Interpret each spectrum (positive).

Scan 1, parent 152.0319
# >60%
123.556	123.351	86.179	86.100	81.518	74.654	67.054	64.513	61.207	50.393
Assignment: Best ion formula, uncertain: C5H7NNaO3+. This ion alone may not settle the call. Some main peaks are unassigned, so the spectrum may be mixed. Retention time: 48 s. CE 35.

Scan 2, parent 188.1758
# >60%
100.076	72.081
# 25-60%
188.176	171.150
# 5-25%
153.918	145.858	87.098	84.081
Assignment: Tentatively N1-Acetylspermidine, CC(=O)NCCCNCCCCN (C9H21N3O, [M+H]+). Class: Carboximidic acids and derivatives. Estimated probability 0.51. Retention time: 46 s. CE 35.
Peak formulas, by exact mass: 72.081 C4H10N+ | 84.081 C5H10N+ | 100.076 C5H10NO+ | 171.150 C9H19N2O+ | 188.176 precursor
Structure candidates for C9H21N3O [M+H]+, most likely first: N1-Acetylspermidine, CC(=O)NCCCNCCCCN 0.51 | N8-Acetylspermidine, CC(=O)NCCCCNCCCN 0.06 | none of these 0.43

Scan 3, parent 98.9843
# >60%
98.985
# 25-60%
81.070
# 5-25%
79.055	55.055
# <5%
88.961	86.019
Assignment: Unknown. Retention time: 48 s. CE 35.

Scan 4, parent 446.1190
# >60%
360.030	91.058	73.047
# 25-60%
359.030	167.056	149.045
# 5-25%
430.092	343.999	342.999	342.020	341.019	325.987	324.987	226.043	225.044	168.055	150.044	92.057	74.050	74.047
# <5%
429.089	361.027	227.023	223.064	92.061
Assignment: Reads as siloxane background ion. Estimated probability 0.95. Retention time: 47 s. CE 35.

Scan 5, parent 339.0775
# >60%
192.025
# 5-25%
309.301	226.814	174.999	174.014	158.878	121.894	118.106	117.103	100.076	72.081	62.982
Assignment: By mass alone: 117.103 C5H13N2O+, 100.076 C5H10NO+, 72.081 C4H10N+. Retention time: 47 s. CE 35.

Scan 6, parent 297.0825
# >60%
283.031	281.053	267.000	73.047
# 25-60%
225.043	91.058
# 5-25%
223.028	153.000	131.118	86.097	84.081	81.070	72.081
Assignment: By mass alone: 86.097 C5H12N+, 84.081 C5H10N+, 81.070 C6H9+, 72.081 C4H10N+. The spectrum may be mixed. Retention time: 50 s. CE 35.

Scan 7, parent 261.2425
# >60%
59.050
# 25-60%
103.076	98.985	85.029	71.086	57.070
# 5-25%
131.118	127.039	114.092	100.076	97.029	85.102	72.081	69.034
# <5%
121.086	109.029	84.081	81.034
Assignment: [M+H]+ of C15H32O3; a weak lead is 1-[2-(2-methoxyethoxy)ethoxy]decane, CCCCCCCCCCOCCOCCOC or something close to it. Class: Organooxygen compounds. Estimated probability 0.61. Retention time: 48 s. CE 35.
Peak formulas, by exact mass: 57.070 C4H9+ | 59.050 C3H7O+ | 69.034 C4H5O+ | 71.086 C5H11+ | 85.102 C6H13+ | 103.076 C5H11O2+ | 121.086 C5H13O3+
Structure candidates for C15H32O3 [M+H]+, most likely first: 1-[2-(2-methoxyethoxy)ethoxy]decane, CCCCCCCCCCOCCOCCOC 0.61 | none of these 0.39

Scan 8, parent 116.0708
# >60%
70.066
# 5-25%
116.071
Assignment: [M+H]+ of C5H9NO2, probably Proline, O=C(O)C1CCCN1. This scan alone may not settle the call. Estimated probability 0.85. Retention time: 49 s. CE 35.
Peak formulas, by exact mass: 70.066 C4H8N+ pyrrolinium (proline/pyrrolidine immonium) | 116.071 precursor
Structure candidates for C5H9NO2 [M+H]+, most likely first: Proline, O=C(O)C1CCCN1 0.85 | none of these 0.15

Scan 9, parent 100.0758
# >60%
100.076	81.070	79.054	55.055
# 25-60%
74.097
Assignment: Composition C5H10NO+; not identified further. Possibly formed in the source. Some main peaks are unassigned, so the spectrum may be mixed. Retention time: 50 s. CE 35.

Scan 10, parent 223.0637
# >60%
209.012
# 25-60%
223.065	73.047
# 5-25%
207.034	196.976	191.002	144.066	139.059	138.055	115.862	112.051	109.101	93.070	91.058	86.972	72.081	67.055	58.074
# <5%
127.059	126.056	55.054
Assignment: Reads as metal adduct ion. Estimated probability 0.55. Retention time: 48 s. CE 35.

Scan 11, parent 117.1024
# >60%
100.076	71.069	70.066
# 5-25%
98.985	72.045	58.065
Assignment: Composition C5H13N2O+; not identified further. Class: Carboxylic acids and derivatives. Estimated probability 1.00. The spectrum may be mixed. Retention time: 49 s. CE 35.
Peak formulas, by exact mass: 58.065 C3H8N+ | 70.066 C4H8N+ | 72.045 C3H6NO+ | 100.076 C5H10NO+

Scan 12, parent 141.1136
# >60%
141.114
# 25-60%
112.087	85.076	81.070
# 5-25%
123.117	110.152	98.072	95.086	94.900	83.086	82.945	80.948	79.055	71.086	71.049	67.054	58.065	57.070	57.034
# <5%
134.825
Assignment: Ion C6H13N4+, likely [M+H]+ of C6H12N4; structure open. Estimated probability 0.77. Retention time: 47 s. CE 35.
Peak formulas, by exact mass: 57.070 C4H9+ | 58.065 C3H8N+ | 85.076 C4H9N2+ | 98.072 C4H8N3+ | 112.087 C5H10N3+ | 141.114 precursor
Structure candidates for C6H12N4 [M+H]+, most likely first: Methenamine, C1N2CN3CN1CN(C2)C3 0.35 | C=NCN(CN=C)CN=C 0.04 | none of these 0.61

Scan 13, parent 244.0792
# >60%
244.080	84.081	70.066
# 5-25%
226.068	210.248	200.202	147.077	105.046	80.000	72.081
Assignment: Best ion formula, uncertain: C8H15NNaO6+. Estimated probability 0.83. Retention time: 50 s. CE 35.
Peak formulas, by exact mass: 70.066 C4H8N+ | 72.081 C4H10N+ | 84.081 C5H10N+ | 244.080 precursor

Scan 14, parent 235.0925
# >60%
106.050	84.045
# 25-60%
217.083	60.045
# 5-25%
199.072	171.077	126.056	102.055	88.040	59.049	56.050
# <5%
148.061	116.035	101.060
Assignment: [M+H]+ of C8H14N2O6; a weak lead is H-glu-ser-oh, NC(CCC(=O)O)C(=O)NC(CO)C(=O)O or something close to it. Class: Carboxylic acids and derivatives. Estimated probability 0.70. Retention time: 49 s. CE 35.
Peak formulas, by exact mass: 56.050 C3H6N+ | 59.049 C3H7O+ | 60.045 C2H6NO+ | 84.045 C4H6NO+ | 88.040 C3H6NO2+ | 102.055 C4H8NO2+ | 106.050 C3H8NO3+ | 116.035 C4H6NO3+ | 126.056 C6H8NO2+ | 171.077 C7H11N2O3+ | 199.072 C8H11N2O4+ | 217.083 C8H13N2O5+
Structure candidates for C8H14N2O6 [M+H]+, most likely first: H-glu-ser-oh, NC(CCC(=O)O)C(=O)NC(CO)C(=O)O 0.70 | NC(CCC(=O)NC(CO)C(=O)O)C(=O)O 0.03 | none of these 0.27

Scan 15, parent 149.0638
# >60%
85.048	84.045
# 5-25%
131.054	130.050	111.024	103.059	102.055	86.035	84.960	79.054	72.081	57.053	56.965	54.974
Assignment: Composition C5H10NO4+; not identified further. What was isolated is the M+1 isotope of that ion. Retention time: 48 s. CE 35.

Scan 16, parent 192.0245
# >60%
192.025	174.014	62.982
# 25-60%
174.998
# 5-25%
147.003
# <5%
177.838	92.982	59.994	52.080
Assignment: Mass differences fit NH3 to 174.998, H2O to 174.014, CH3NO to 147.003, C5H7NO3 to 62.982. Retention time: 46 s. CE 35.

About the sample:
Organism: Vibrio cholerae
Mass spectrometer: Thermo Fusion Orbitrap
Method: rp pos
Material: bacterial cells
Strain: N16961 background
Sample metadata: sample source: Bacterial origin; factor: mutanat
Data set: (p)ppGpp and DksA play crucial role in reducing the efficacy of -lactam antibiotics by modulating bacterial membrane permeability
